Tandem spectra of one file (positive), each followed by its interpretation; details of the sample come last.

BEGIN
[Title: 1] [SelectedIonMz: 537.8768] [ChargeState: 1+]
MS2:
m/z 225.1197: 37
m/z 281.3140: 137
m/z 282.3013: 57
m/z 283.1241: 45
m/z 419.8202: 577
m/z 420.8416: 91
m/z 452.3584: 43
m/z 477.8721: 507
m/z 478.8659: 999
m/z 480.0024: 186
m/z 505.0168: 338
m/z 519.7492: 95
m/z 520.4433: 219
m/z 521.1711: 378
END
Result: Likely inorganic or metal-containing ion. This scan alone may not settle the call. Confidence 0.78. Elutes at 85.8 min.

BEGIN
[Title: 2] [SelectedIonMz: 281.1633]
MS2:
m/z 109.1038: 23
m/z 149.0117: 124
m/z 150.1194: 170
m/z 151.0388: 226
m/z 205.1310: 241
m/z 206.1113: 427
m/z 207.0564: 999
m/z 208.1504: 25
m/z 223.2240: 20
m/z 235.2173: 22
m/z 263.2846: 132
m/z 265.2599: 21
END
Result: Tentative composition C18H21N2O+. This scan alone may not settle the call. Much of the strong signal is not assigned to this ion. Elutes at 85.8 min.

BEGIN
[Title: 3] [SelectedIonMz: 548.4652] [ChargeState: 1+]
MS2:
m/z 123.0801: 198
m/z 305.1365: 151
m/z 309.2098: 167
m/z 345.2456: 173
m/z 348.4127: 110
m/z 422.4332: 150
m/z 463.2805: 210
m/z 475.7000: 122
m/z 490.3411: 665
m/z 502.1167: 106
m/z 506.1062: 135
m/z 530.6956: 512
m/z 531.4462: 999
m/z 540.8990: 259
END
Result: Tentative composition C34H62NO4+. Elutes at 86.0 min.

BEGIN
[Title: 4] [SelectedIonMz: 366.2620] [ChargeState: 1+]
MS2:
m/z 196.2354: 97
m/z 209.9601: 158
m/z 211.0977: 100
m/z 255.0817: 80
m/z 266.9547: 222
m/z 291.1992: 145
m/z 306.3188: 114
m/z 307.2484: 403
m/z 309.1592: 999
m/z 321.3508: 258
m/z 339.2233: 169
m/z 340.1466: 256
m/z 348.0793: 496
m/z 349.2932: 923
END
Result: Tentative composition C21H36NO4+. This scan alone may not settle the call. Elutes at 86.0 min.

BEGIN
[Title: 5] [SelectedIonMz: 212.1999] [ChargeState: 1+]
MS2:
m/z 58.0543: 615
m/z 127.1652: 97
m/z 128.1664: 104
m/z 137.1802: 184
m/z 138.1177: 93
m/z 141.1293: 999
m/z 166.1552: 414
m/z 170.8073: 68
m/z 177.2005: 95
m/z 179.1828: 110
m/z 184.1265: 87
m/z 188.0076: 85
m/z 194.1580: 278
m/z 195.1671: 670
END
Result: Tentative composition C13H26NO+. This scan alone may not settle the call. Much of the strong signal is not assigned to this ion. Elutes at 86.1 min.

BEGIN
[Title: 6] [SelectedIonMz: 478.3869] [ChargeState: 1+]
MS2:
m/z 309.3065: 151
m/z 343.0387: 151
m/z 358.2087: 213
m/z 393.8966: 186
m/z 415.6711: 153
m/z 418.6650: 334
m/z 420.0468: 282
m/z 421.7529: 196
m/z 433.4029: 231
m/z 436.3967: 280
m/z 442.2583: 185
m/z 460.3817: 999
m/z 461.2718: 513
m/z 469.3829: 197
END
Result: Tentative composition C29H52NO4+. This scan alone may not settle the call. Elutes at 86.2 min.

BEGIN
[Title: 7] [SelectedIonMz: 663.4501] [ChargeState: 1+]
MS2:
m/z 551.3026: 150
m/z 607.3906: 999 C38H56O4P+ loss of C4H8
m/z 646.7908: 74
END
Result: Tentative composition C42H64O4P+. Class: Organic phosphoric acids and derivatives. Confidence 0.52. Elutes at 86.2 min.
Possible structures for C42H63O4P [M+H]+ (probability): 18% Tris(2,4-di-tert-butylphenyl)phosphate, CC(C)(C)c1ccc(OP(=O)(Oc2ccc(C(C)(C)C)cc2C(C)(C)C)Oc2ccc(C(C)(C)C)cc2C(C)(C)C)c(C(C)(C)C)c1 | 82% something else

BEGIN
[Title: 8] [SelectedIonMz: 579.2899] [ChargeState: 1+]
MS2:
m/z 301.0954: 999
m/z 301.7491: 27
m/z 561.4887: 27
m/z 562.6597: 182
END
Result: Tentative composition C32H44NaO8+. This scan alone may not settle the call. Much of the strong signal is not assigned to this ion. Elutes at 86.3 min.

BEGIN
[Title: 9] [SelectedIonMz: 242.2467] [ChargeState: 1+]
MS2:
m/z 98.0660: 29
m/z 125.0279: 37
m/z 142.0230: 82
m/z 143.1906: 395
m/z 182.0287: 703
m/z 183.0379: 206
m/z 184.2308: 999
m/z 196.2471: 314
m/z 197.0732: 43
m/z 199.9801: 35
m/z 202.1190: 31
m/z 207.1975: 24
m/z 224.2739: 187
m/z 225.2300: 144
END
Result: Tentative composition C15H32NO+. This scan alone may not settle the call. Much of the strong signal is not assigned to this ion. Elutes at 86.3 min.

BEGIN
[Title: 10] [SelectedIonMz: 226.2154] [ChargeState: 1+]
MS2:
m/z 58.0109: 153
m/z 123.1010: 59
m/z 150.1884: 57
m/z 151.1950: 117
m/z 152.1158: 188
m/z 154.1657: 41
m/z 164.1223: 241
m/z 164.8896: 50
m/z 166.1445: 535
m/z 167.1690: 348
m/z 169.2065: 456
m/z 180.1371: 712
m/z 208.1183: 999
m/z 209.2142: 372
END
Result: Tentative composition C14H28NO+. Another ion of the same compound would help confirm this. Much of the strong signal is not assigned to this ion. Elutes at 86.6 min.

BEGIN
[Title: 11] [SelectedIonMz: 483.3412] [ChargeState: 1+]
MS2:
m/z 125.1656: 17
m/z 132.8255: 21
m/z 134.0478: 22
m/z 171.0051: 27
m/z 182.9463: 24
m/z 206.8928: 19
m/z 218.8668: 18
m/z 329.1705: 108 C18H26NaO4+ loss of C11H22
m/z 343.1887: 66 C19H28NaO4+ loss of C10H20
m/z 355.9556: 20
m/z 461.1521: 20
m/z 483.3429: 999 C29H48NaO4+ precursor
END
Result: Tentative composition C29H48NaO4+. Confidence 0.57. Elutes at 86.6 min.
Possible structures for C29H48O4 [M+Na]+ (probability): 14% 1-O-decyl 2-O-(9-methyldecyl) benzene-1,2-dicarboxylate, CCCCCCCCCCOC(=O)c1ccccc1C(=O)OCCCCCCCCC(C)C | 86% something else

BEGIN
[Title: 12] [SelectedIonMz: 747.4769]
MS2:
m/z 184.0898: 67
m/z 301.1071: 193 C17H17O5+
m/z 469.3287: 999
m/z 606.5779: 81
m/z 729.8869: 36
m/z 730.5334: 42
END
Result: Tentative composition C44H68NaO8+. This scan alone may not settle the call. Confidence 0.65. Elutes at 86.6 min.

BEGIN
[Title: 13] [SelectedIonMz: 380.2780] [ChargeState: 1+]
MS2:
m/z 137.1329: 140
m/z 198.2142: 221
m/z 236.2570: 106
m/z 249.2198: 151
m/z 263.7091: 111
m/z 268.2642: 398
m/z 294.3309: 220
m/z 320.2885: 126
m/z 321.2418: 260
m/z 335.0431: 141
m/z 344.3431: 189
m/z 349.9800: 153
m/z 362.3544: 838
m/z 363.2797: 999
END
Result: Tentative composition C22H38NO4+. Elutes at 86.8 min.

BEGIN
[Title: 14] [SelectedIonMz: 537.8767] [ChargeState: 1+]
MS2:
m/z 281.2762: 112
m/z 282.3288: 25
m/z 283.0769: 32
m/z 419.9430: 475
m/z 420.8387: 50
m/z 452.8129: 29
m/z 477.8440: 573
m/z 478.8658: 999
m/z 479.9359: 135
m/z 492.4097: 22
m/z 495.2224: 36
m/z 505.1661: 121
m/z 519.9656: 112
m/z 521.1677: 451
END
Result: Likely inorganic or metal-containing ion. This scan alone may not settle the call. Confidence 0.78. Elutes at 86.8 min.

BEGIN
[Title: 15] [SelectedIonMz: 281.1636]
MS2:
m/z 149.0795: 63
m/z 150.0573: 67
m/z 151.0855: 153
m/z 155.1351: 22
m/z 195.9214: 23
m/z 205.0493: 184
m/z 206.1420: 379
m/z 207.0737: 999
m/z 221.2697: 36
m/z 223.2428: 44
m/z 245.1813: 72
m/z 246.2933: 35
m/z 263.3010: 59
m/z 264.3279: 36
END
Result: Tentative composition C18H21N2O+. This scan alone may not settle the call. Much of the strong signal is not assigned to this ion. Elutes at 86.9 min.

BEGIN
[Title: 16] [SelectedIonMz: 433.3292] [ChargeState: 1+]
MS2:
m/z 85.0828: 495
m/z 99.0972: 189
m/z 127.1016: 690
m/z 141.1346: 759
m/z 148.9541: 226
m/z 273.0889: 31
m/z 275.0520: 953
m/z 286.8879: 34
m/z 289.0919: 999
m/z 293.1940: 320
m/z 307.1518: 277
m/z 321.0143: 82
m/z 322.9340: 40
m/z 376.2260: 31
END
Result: Tentative composition C27H45O4+. This scan alone may not settle the call. Much of the strong signal is not assigned to this ion. Elutes at 87.0 min.

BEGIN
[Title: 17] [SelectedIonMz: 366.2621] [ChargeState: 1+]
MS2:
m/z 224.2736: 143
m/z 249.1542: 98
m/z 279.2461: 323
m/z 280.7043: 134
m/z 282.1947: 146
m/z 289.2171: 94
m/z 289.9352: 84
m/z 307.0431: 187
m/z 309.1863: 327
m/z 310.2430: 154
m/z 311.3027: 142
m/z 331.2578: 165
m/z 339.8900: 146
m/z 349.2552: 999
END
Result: Tentative composition C21H36NO4+. Elutes at 87.1 min.

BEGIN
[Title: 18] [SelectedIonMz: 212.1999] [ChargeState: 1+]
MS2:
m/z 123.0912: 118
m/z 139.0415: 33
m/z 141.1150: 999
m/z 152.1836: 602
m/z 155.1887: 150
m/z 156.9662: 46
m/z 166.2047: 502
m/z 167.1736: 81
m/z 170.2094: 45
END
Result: Tentative composition C13H26NO+. Elutes at 87.1 min.

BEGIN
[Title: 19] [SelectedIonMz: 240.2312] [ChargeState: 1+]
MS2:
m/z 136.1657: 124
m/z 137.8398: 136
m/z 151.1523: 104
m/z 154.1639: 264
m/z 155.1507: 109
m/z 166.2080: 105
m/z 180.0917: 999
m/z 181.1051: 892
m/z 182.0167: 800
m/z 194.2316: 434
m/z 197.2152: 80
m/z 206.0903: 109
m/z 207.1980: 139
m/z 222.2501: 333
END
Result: Tentative composition C15H30NO+. Much of the strong signal is not assigned to this ion. Elutes at 87.2 min.

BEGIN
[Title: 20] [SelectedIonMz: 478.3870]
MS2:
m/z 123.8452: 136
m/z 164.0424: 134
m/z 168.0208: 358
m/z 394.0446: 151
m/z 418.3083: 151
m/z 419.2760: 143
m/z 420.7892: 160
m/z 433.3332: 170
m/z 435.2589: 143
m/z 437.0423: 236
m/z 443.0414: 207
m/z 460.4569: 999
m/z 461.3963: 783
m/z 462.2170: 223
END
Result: Tentative composition C29H52NO4+. This scan alone may not settle the call. Much of the strong signal is not assigned to this ion. Elutes at 87.3 min.

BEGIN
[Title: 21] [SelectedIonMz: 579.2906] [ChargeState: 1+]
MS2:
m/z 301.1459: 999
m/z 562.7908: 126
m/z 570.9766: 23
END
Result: Tentative composition C32H44NaO8+. This scan alone may not settle the call. Elutes at 87.4 min.

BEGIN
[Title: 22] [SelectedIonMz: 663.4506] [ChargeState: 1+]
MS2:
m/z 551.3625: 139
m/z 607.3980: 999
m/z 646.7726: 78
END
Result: Ion formula C42H64O4P+; adduct and structure open. This scan alone may not settle the call. Much of the strong signal is not assigned to this ion. Elutes at 87.4 min.

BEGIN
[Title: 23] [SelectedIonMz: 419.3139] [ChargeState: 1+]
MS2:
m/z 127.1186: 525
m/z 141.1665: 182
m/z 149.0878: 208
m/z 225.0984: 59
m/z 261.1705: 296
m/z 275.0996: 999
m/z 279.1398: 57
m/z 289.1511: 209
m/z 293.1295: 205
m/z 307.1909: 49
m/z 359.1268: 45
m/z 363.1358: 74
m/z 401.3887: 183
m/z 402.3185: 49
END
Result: Tentative composition C26H43O4+. This scan alone may not settle the call. Much of the strong signal is not assigned to this ion. Elutes at 87.5 min.

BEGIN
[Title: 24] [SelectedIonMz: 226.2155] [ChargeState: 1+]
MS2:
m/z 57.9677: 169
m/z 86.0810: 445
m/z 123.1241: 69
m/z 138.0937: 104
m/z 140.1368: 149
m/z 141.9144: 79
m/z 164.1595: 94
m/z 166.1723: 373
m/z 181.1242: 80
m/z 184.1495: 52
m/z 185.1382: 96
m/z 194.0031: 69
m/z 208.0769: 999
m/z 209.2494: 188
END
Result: Tentative composition C14H28NO+. Another ion of the same compound would help confirm this. Much of the strong signal is not assigned to this ion. Elutes at 87.6 min.

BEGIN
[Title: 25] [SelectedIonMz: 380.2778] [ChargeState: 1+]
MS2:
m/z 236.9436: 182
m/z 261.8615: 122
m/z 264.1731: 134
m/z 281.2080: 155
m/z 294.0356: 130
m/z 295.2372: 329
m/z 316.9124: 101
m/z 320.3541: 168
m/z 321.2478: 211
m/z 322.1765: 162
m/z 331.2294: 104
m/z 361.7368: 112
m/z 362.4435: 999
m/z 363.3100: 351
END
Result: Tentative composition C22H38NO4+. This scan alone may not settle the call. Elutes at 87.8 min.

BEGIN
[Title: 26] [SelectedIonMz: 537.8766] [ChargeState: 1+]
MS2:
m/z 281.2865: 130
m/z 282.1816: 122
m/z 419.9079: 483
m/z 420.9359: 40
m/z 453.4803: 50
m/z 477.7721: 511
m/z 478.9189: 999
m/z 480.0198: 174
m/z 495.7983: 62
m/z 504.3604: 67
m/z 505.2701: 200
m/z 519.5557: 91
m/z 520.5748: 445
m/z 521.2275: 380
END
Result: Likely inorganic or metal-containing ion. This scan alone may not settle the call. Confidence 0.78. Elutes at 87.9 min.

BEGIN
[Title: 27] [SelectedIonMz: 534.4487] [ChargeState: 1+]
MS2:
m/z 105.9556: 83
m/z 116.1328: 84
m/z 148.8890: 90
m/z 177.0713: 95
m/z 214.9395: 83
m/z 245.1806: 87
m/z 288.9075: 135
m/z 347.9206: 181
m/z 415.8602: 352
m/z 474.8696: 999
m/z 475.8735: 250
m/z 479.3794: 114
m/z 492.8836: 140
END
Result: Tentative composition C33H60NO4+. This scan alone may not settle the call. Elutes at 88.0 min.

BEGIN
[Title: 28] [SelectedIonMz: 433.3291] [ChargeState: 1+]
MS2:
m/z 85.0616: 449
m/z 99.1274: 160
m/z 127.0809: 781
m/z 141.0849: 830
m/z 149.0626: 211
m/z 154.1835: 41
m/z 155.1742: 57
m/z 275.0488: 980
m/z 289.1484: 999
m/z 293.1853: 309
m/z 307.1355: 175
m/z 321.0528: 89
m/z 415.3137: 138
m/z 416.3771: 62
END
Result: Tentative composition C27H45O4+. This scan alone may not settle the call. Much of the strong signal is not assigned to this ion. Elutes at 88.1 min.

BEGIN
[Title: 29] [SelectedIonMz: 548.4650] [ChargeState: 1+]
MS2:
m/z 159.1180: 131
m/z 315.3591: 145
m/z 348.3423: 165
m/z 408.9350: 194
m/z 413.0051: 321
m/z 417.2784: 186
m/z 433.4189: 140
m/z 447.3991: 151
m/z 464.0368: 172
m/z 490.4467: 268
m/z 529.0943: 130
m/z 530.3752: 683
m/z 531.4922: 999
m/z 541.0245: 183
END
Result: Tentative composition C34H62NO4+. This scan alone may not settle the call. Much of the strong signal is not assigned to this ion. Elutes at 88.1 min.

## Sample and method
Organism or sample type: Homo sapiens
Mass spectrometer: LTQ Orbitrap Velos
Study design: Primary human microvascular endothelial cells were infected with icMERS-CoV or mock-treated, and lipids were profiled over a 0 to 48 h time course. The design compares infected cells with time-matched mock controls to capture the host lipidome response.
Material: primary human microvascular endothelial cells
Treatment: icMERS-CoV infection
Time: 12 h
Extract: MPLEx chloroform phase (lipids)
Method: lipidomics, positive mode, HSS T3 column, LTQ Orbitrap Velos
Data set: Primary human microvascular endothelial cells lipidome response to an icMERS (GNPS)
